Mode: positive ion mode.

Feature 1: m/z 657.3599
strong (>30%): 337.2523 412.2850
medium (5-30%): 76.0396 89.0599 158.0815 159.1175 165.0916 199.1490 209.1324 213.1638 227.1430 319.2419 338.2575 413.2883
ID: Low-mass fragments fit 165.0916 C10H13O2+, 159.1175 C12H15+, 158.0815 C7H12NO3+, 89.0599 C4H9O2+, 76.0396 C2H6NO2+. Candidate ion formulas, none certain: C32H53N2O12+ (score 0.10, explains 100%). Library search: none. Elutes at 283 s.

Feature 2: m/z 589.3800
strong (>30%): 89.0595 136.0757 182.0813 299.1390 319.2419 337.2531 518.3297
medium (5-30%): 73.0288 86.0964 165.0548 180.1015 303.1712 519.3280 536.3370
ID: Low-mass fragments fit 136.0757 C8H10NO+, 89.0595 C4H9O2+, 86.0964 C5H12N+, 73.0288 C3H5O2+. Formula: undetermined. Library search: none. Elutes at 286 s.

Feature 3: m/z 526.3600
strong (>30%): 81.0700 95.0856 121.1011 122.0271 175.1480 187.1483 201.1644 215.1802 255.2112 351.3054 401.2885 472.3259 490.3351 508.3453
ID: Low-mass fragments fit 121.1011 C9H13+, 95.0856 C7H11+, 81.0700 C6H9+. Formula: undetermined. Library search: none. Elutes at 288 s.

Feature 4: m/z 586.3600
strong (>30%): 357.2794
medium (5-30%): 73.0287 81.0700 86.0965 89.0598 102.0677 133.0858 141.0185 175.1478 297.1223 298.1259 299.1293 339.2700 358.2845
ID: Likely formula C30H48O10 ([M+NH4]+, ion C30H52NO10+). Likely class: Steroids and steroid derivatives. Elutes at 298 s.
Chance of each structure for C30H48O10 [M+NH4]+: 0.20 chenodeoxycholoyl-24-O-(beta-glucuronate), CC(CCC(=O)OC1OC(C(=O)O)C(O)C(O)C1O)C1CCC2C3C(O)CC4CC(O)CCC4(C)C3CCC12C; 0.09 hyodeoxycholate 6-O-(beta-glucuronate), CC(CCC(=O)O)C1CCC2C3CC(OC4OC(C(=O)O)C(O)C(O)C4O)C4CC(O)CCC4(C)C3CCC12C; 0.07 deoxycholic acid 3-glucuronide, CC(CCC(=O)O)C1CCC2C3CCC4CC(OC5OC(C(=O)O)C(O)C(O)C5O)CCC4(C)C3CC(O)C12C; 0.06 deoxycholoyl-24-O-(beta-glucuronate), CC(CCC(=O)OC1OC(C(=O)O)C(O)C(O)C1O)C1CCC2C3CCC4CC(O)CCC4(C)C3CC(O)C12C; 0.05 CC(CCC(=O)O)C1CCC2C3C(O)CC4CC(OC5OC(C(=O)O)C(O)C(O)C5O)CCC4(C)C3CCC12C; 0.53 something else
Assigned peaks: m/z 73.0287 C3H5O2+; m/z 81.0700 C6H9+; m/z 89.0598 C4H9O2+; m/z 133.0858 C6H13O3+; m/z 141.0185 C6H5O4+; m/z 175.1478 C13H19+; m/z 357.2794 C24H37O2+

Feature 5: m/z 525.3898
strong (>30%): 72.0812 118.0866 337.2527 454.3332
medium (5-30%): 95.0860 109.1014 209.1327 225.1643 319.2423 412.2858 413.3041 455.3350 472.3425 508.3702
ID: Likely Val-CA, CC(C)C(NC(=O)CCC(C)C1CCC2C3C(O)CC4CC(O)CCC4(C)C3CC(O)C12C)C(=O)O or a close isomer (C29H49NO6, [M+NH4]+). Likely class: Steroids and steroid derivatives. Elutes at 300 s.
Chance of each structure for C29H49NO6 [M+NH4]+: 0.24 Val-CA, CC(C)C(NC(=O)CCC(C)C1CCC2C3C(O)CC4CC(O)CCC4(C)C3CC(O)C12C)C(=O)O; 0.06 Val-gMCA, CC(C)C(NC(=O)CCC(C)C1CCC2C3C(O)C(O)C4CC(O)CCC4(C)C3CCC12C)C(=O)O (in silico); 0.70 something else
Assigned peaks: m/z 72.0812 C4H10N+; m/z 95.0860 C7H11+; m/z 109.1014 C8H13+; m/z 118.0866 C5H12NO2+; m/z 209.1327 C16H17+; m/z 225.1643 C17H21+; m/z 412.2858 C26H38NO3+; m/z 413.3041 C27H41O3+; m/z 454.3332 C29H44NO3+; m/z 472.3425 C29H46NO4+

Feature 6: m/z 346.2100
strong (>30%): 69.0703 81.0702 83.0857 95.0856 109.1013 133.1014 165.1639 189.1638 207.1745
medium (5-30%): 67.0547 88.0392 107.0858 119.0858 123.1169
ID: Low-mass fragments fit 165.1639 C12H21+, 133.1014 C10H13+, 123.1169 C9H15+, 119.0858 C9H11+, 109.1013 C8H13+, 107.0858 C8H11+, 95.0856 C7H11+, 88.0392 C3H6NO2+, 83.0857 C6H11+, 81.0702 C6H9+, 69.0703 C5H9+, 67.0547 C5H7+. Candidate ion formulas, none certain: C17H29N3NaO3+ (score 0.11, explains 96%). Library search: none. Elutes at 301 s.

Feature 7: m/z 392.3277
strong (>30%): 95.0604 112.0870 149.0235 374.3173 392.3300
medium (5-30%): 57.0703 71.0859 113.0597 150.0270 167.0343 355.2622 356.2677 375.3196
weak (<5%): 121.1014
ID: Neutral losses: H2O to 374.3173. Low-mass fragments fit 113.0597 C6H9O2+, 112.0870 C5H10N3+, 95.0604 C5H7N2+, 71.0859 C5H11+, 57.0703 C4H9+. Candidate ion formulas, none certain: C23H42N3O2+ (score 0.30, explains 66%). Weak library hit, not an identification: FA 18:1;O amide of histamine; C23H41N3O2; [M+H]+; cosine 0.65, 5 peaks. Elutes at 302 s.

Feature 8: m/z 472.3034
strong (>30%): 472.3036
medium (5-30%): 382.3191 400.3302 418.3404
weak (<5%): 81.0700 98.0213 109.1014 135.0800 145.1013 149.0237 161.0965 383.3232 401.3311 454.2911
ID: Likely formula C26H43NO5 ([M+Na]+, ion C26H43NNaO5+). Elutes at 304 s.

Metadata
Organism: Homo sapiens
Instrument: Q Exactive
Preparation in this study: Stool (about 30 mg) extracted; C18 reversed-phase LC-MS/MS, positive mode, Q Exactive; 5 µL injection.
Sample metadata: method: C18 reversed-phase, positive mode, Q Exactive; clinical group: inflammatory bowel disease; material: feces
Title: SEED - Hyperbaric
MassIVE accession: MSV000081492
